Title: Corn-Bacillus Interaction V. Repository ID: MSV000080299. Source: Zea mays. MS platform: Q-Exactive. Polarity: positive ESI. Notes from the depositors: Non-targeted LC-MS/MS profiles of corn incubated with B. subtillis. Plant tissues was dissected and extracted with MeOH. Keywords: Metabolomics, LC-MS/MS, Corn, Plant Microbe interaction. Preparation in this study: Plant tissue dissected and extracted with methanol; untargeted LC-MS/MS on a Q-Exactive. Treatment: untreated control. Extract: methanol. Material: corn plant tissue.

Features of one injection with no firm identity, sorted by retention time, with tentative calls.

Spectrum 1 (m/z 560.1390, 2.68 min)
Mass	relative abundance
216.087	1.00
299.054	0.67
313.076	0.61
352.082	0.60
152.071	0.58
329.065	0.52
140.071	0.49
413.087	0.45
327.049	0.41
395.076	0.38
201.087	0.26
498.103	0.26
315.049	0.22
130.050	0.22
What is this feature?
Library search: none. No confident formula. Fragments with one fitting formula: 152.071 C8H10NO2+, 140.071 C7H10NO2+, 130.050 C5H8NO3+.

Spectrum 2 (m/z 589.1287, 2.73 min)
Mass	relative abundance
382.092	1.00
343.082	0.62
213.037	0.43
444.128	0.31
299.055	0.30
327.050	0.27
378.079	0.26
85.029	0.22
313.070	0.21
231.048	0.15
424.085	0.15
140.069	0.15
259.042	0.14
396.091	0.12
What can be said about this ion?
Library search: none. No confident formula. Fragments with one fitting formula: 85.029 C4H5O2+.

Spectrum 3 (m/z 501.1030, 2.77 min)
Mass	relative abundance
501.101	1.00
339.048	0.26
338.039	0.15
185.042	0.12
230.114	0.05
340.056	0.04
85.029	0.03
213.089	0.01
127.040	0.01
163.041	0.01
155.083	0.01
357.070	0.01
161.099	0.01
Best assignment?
Fragment formulas: 339.048 C16H12NaO7+, 213.089 C12H14NaO2+, 185.042 C6H10NaO5+. Tentatively Isorhamnetin-3-O-glucoside, COc1cc(-c2oc3cc(O)cc(O)c3c(=O)c2OC2OC(CO)C(O)C(O)C2O)ccc1O or a related isomer (C22H22O12, [M+Na]+).
Candidates for C22H22O12 [M+Na]+, with the chance of each: Isorhamnetin-3-O-glucoside, COc1cc(-c2oc3cc(O)cc(O)c3c(=O)c2OC2OC(CO)C(O)C(O)C2O)ccc1O (0.62) | Rhamnetin 3-galactoside, COc1cc(O)c2c(=O)c(OC3OC(CO)C(O)C(O)C3O)c(-c3ccc(O)c(O)c3)oc2c1 (0.20) | something else (0.18)
